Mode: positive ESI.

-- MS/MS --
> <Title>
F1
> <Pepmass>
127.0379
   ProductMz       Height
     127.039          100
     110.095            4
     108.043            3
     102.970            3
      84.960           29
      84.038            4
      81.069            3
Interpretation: Likely inorganic or metal-containing ion. This scan alone may not settle the call. Retention 0.6 min.

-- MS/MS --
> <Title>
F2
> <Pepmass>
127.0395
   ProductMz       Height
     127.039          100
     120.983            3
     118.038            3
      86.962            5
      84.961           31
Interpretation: Ion formula probably C6H7O3+. This scan alone may not settle the call. Retention 0.7 min.

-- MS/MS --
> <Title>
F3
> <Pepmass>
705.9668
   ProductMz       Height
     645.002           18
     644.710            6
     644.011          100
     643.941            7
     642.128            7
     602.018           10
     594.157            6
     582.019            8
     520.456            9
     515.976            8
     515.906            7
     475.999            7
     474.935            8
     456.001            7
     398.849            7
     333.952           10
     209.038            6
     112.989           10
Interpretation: No formula scored well. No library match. Retention 0.7 min.

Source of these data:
Mass spectrometer: impact
Sample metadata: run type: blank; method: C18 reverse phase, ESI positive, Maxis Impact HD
Title: Malawi Legume Study
Keywords: Stool, metabolomics
Accession: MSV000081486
